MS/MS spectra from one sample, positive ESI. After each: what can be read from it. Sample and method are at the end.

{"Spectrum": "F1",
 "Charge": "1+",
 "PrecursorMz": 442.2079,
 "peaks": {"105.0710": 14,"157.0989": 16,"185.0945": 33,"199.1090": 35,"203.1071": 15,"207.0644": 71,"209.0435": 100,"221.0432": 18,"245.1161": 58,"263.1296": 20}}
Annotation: Likely formula C21H28O9 ([M+NH4]+, ion C21H32NO9+). This scan alone may not settle the call. tR 811 s.
Peaks: 185.0945 C13H13O+; 203.1071 C13H15O2+; 207.0644 C11H11O4+; 209.0435 C10H9O5+; 221.0432 C11H9O5+; 245.1161 C15H17O3+; 263.1296 C18H17NO+•

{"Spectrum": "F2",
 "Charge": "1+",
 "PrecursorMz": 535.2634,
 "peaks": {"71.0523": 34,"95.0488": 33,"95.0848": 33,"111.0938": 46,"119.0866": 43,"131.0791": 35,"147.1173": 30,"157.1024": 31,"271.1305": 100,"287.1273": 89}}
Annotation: Tentative composition C30H40NaO7+. This scan alone may not settle the call. tR 827 s.
Peaks: 95.0488 C6H7O+; 95.0848 C7H11+; 147.1173 C11H15+; 287.1273 C17H19O4+

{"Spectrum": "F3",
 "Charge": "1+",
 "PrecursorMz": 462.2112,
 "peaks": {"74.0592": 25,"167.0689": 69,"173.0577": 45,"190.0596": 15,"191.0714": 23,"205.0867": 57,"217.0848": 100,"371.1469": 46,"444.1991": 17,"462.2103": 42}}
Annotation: Tentative composition C24H32NO8+. tR 828 s.
Peaks: 74.0592 C3H8NO+; 167.0689 C9H11O3+; 173.0577 C11H9O2+; 191.0714 C14H9N+•; 205.0867 C15H11N+•; 217.0848 C13H13O3+; 371.1469 C21H23O6+; 444.1991 C24H30NO7+; 462.2103 C24H32NO8+ (precursor)

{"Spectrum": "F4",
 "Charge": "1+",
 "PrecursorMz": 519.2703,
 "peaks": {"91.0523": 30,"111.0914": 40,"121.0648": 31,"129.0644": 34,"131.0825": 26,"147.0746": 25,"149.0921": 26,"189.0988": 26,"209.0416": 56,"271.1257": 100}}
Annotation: By mass alone: 147.0746 C5H11N2O3+, 111.0914 C6H11N2+. No confident formula. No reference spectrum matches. tR 830 s.

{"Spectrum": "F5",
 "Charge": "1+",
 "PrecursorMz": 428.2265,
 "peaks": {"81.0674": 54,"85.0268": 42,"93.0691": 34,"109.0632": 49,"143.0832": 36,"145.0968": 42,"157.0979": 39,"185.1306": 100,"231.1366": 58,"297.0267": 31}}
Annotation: Likely formula C21H30O8 ([M+NH4]+, ion C21H34NO8+). tR 847 s.

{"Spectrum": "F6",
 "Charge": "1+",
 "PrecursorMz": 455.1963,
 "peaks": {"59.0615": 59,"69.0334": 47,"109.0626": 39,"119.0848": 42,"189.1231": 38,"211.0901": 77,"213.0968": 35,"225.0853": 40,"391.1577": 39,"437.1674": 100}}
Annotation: By mass alone: 119.0848 C9H11+. No confident formula. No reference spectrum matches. tR 853 s.

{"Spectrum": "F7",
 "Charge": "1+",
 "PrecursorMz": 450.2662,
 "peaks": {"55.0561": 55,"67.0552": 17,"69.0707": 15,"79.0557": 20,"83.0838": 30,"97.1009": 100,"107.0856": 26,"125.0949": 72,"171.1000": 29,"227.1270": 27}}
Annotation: Tentative composition C21H40NO9+. tR 860 s.
Peaks: 67.0552 C5H7+; 69.0707 C5H9+; 97.1009 C7H13+; 107.0856 C8H11+; 125.0949 C8H13O+; 171.1000 C9H15O3+; 227.1270 C12H19O4+

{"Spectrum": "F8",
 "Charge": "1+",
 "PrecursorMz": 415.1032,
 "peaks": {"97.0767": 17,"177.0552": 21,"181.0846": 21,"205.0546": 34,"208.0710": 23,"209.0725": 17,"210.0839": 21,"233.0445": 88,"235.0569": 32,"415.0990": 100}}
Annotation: By mass alone: 97.0767 C5H9N2+. Formula candidates: C19H19ClF3N2O3+ 0.21. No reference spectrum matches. tR 875 s.

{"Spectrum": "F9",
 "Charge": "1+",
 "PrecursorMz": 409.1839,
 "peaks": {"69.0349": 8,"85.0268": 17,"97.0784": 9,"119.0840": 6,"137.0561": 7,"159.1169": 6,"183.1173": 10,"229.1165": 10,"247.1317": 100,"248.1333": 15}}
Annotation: Likely formula C21H28O8 ([M+H]+, ion C21H29O8+). tR 877 s.
Peaks: 85.0268 C4H5O2+; 119.0840 C9H11+; 159.1169 C12H15+; 183.1173 C14H15+; 247.1317 C15H19O3+

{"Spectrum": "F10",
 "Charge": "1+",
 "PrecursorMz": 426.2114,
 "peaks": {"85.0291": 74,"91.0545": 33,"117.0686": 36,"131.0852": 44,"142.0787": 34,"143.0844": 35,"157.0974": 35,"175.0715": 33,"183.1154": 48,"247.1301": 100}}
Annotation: Likely formula C21H28O8 ([M+NH4]+, ion C21H32NO8+). This scan alone may not settle the call. tR 879 s.
Peaks: 85.0291 C4H5O2+; 91.0545 C7H7+; 117.0686 C9H9+; 131.0852 C10H11+; 143.0844 C11H11+; 183.1154 C14H15+; 247.1301 C15H19O3+

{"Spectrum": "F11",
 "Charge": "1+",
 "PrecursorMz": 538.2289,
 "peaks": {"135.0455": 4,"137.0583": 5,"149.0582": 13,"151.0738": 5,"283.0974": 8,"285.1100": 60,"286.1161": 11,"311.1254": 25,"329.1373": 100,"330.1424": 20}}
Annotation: [M+NH4]+ of C26H32O11; a weak lead is COc1cc(CCCO)cc2c1OC(c1ccc3c(c1)OCO3)C2COC1OC(CO)C(O)C(O)C1O or something close to it. tR 888 s.
Possible structures for C26H32O11 [M+NH4]+ (probability): COc1cc(CCCO)cc2c1OC(c1ccc3c(c1)OCO3)C2COC1OC(CO)C(O)C(O)C1O: 51%; not listed: 49%
Peaks: 137.0583 C8H9O2+; 149.0582 C9H9O2+; 151.0738 C9H11O2+; 285.1100 C17H17O4+; 311.1254 C19H19O4+; 329.1373 C19H21O5+

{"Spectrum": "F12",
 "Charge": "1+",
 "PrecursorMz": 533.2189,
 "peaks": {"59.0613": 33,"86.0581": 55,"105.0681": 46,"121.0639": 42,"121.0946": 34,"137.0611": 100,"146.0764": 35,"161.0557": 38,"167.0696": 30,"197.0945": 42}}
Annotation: By mass alone: 59.0613 C2H7N2+. No confident formula. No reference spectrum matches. tR 903 s.

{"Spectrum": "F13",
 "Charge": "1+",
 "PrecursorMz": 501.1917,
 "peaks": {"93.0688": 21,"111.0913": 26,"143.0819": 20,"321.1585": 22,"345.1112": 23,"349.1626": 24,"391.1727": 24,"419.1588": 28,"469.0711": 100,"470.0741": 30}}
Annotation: By mass alone: 111.0913 C6H11N2+. No confident formula. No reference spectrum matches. tR 912 s.

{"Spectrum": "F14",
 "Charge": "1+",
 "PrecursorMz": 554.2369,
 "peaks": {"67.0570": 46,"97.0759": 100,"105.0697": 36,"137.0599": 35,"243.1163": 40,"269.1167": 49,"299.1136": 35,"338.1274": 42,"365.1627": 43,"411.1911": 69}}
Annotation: Tentative composition C30H36NO9+. This scan alone may not settle the call. tR 927 s.
Peaks: 105.0697 C8H9+; 137.0599 C8H9O2+; 243.1163 C19H15+; 269.1167 C17H17O3+; 299.1136 C17H17NO4+•; 365.1627 C22H23NO4+•; 411.1911 C28H27O3+

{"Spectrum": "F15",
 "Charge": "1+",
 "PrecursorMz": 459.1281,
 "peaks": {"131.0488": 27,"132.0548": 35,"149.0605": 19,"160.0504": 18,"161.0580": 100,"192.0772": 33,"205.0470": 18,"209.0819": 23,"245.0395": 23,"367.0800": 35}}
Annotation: Tentative composition C23H23O10+. Another ion of the same compound would help confirm this. tR 935 s.
Peaks: 131.0488 C9H7O+; 160.0504 C10H8O2+•; 161.0580 C10H9O2+; 192.0772 C11H12O3+•; 205.0470 C11H9O4+; 367.0800 C20H15O7+

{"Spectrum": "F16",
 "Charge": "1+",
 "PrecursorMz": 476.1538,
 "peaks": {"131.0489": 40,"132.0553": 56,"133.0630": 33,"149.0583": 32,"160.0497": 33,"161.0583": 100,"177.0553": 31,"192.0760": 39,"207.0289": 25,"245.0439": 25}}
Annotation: Composition C23H26NO10+; not identified further. This scan alone may not settle the call. tR 939 s.
Peaks: 131.0489 C9H7O+; 132.0553 C9H8O+•; 133.0630 C9H9O+; 149.0583 C9H9O2+; 161.0583 C10H9O2+; 177.0553 C13H7N+•; 192.0760 C11H12O3+•; 207.0289 C10H7O5+; 245.0439 C13H9O5+

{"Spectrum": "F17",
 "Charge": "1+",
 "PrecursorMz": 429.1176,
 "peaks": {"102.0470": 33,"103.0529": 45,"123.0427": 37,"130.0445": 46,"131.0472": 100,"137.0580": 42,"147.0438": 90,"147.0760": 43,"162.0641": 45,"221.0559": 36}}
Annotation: Tentative composition C22H21O9+. tR 955 s.

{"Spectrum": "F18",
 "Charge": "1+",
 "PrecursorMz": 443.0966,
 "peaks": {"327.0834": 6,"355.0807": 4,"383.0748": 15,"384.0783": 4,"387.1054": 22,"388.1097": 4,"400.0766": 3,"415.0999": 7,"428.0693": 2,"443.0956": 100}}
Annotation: [M+H]+ of C22H18O10; a weak lead is COc1cc2cc(-c3cc4cc(OC)c(O)c(OC)c4oc3=O)c(=O)oc2c(OC)c1O or something close to it. tR 958 s.
Possible structures for C22H18O10 [M+H]+ (probability): COc1cc2cc(-c3cc4cc(OC)c(O)c(OC)c4oc3=O)c(=O)oc2c(OC)c1O: 41%; not listed: 59%
Peaks: 327.0834 C18H15O6+; 355.0807 C19H15O7+; 383.0748 C20H15O8+; 387.1054 C20H19O8+; 400.0766 C20H16O9+•; 415.0999 C21H19O9+; 443.0956 C22H19O10+ (precursor)

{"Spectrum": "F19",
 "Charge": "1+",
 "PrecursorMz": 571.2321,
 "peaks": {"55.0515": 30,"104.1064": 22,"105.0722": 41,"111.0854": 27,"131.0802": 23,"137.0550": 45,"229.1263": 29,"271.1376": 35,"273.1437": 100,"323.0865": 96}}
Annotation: By mass alone: 131.0802 C5H11N2O2+, 104.1064 C5H14NO+. Possible markers: 104.1064 (choline). No confident formula. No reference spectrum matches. tR 960 s.

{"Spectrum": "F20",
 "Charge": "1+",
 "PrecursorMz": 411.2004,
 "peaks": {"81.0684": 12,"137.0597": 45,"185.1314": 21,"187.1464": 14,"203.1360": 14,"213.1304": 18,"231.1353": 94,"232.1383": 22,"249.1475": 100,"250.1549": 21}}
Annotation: Likely formula C21H30O8 ([M+H]+, ion C21H31O8+). tR 968 s.
Possible structures for C21H30O8 [M+H]+ (probability): CC1=CCC2C1C1OC(=O)C(C)=C1CCC2(C)OC1OC(CO)C(O)C(O)C1O: 9%; Hedyosumin E, CC1=CCC2C1CC1=C(C)C(=O)OC1CC2(C)OC1OC(CO)C(O)C(O)C1O: 5%; C=C(C(=O)OC1OC(CO)C(O)C(O)C1O)C1CC(=O)C2(C)CCCC(C)=C2C1: 4%; not listed: 82%
Peaks: 81.0684 C6H9+; 137.0597 C8H9O2+; 185.1314 C14H17+; 187.1464 C14H19+; 231.1353 C15H19O2+; 249.1475 C15H21O3+; 250.1549 C15H22O3+•

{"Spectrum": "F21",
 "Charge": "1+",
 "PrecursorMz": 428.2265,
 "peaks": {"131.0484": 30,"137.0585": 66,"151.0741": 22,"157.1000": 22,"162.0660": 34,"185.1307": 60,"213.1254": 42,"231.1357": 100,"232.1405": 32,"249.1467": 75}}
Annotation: Likely formula C21H30O8 ([M+NH4]+, ion C21H34NO8+). tR 987 s.
Peaks: 131.0484 C9H7O+; 137.0585 C8H9O2+; 151.0741 C9H11O2+; 157.1000 C12H13+; 162.0660 C10H10O2+•; 185.1307 C14H17+; 213.1254 C15H17O+; 231.1357 C15H19O2+; 249.1467 C15H21O3+

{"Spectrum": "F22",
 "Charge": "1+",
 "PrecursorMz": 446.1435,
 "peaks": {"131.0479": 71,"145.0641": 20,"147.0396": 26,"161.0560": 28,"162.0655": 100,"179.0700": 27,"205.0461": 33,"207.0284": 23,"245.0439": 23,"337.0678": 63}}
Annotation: [M+NH4]+ of C22H20O9; a weak lead is Durantin A, COc1cc(C2Oc3c(OC)cc4ccc(=O)oc4c3OC2COC(C)=O)ccc1O or something close to it. tR 1001 s.
Possible structures for C22H20O9 [M+NH4]+ (probability): Durantin A, COc1cc(C2Oc3c(OC)cc4ccc(=O)oc4c3OC2COC(C)=O)ccc1O: 26%; COc1cc(C2Oc3c(cc(OC)c4ccc(=O)oc34)OC2COC(C)=O)ccc1O: 6%; Hyosgerin, COc1cc(C2Oc3c(c(OC)cc4ccc(=O)oc34)OC2COC(C)=O)ccc1O: 5%; not listed: 63%
Peaks: 131.0479 C9H7O+; 145.0641 C10H9O+; 162.0655 C10H10O2+•; 179.0700 C10H11O3+; 207.0284 C10H7O5+; 245.0439 C13H9O5+; 337.0678 C19H13O6+

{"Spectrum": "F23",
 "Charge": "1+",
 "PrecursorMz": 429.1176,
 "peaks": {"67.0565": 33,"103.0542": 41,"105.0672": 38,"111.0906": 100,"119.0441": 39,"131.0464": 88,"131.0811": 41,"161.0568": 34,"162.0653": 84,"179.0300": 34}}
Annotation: By mass alone: 103.0542 C8H7+. No confident formula. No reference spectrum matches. tR 1003 s.

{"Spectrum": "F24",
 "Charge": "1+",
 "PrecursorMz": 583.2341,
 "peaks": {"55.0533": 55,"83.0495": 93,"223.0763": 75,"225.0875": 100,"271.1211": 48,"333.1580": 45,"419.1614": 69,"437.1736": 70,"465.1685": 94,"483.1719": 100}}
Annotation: Precursor loses C6H10O4 to 437.1736. By mass alone: 83.0495 C5H7O+, 55.0533 C4H7+. No confident formula. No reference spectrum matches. tR 1008 s.

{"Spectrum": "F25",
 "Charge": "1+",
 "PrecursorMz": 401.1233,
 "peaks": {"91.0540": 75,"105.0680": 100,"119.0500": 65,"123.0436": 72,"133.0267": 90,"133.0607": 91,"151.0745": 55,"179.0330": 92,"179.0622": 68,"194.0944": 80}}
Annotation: By mass alone: 91.0540 C7H7+. Possible markers: 91.0540 (benzyl or tropylium). No confident formula. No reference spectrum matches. tR 1014 s.

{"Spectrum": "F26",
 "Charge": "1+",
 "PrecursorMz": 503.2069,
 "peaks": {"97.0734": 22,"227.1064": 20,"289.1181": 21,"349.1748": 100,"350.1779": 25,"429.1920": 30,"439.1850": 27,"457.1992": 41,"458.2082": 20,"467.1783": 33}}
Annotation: Precursor loses CH2O2 to 457.1992. No confident formula. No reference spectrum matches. tR 1020 s.

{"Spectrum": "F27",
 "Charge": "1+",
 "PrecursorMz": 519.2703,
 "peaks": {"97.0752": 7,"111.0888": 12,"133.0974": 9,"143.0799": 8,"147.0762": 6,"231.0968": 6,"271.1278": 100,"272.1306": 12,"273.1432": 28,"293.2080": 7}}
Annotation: Composition C30H40NaO6+; not identified further. This scan alone may not settle the call. tR 1032 s.
Peaks: 147.0762 C8H12NaO+; 231.0968 C12H16NaO3+; 271.1278 C15H20NaO3+; 273.1432 C15H22NaO3+

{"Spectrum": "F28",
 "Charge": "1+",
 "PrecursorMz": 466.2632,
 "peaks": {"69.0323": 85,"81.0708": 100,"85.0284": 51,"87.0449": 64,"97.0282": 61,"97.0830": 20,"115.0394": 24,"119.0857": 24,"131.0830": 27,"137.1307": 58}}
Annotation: Likely formula C21H36O10 ([M+NH4]+, ion C21H40NO10+). tR 1053 s.
Possible structures for C21H36O10 [M+NH4]+ (probability): Acuminoside, CC(C)=CCCC(C)=CCOC1OC(COC2OCC(O)(CO)C2O)C(O)C(O)C1O: 6%; CC1(C)C2CCC1(C)C(OC1OC(COC3OCC(O)(CO)C3O)C(O)C(O)C1O)C2: 4%; not listed: 90%
Peaks: 69.0323 C4H5O+; 85.0284 C4H5O2+; 87.0449 C4H7O2+; 97.0282 C5H5O2+; 115.0394 C5H7O3+; 119.0857 C9H11+; 137.1307 C10H17+

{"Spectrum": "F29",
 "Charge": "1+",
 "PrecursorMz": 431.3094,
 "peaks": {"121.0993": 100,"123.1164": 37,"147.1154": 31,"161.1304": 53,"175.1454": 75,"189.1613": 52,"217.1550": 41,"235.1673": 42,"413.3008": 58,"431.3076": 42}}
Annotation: Precursor loses H2O to 413.3008. By mass alone: 123.1164 C9H15+. No confident formula. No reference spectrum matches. tR 1080 s.

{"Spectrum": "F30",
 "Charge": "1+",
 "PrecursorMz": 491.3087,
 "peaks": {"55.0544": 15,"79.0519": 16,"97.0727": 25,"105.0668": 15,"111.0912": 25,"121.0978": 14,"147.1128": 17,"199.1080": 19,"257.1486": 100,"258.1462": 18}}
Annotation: By mass alone: 111.0912 C6H11N2+, 55.0544 C4H7+. No confident formula. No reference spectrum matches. tR 1101 s.

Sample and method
Sample origin: Sarcandra hainanensis
MS platform: 6520B Q-TOF LC/MS
Material: plant extract
Project: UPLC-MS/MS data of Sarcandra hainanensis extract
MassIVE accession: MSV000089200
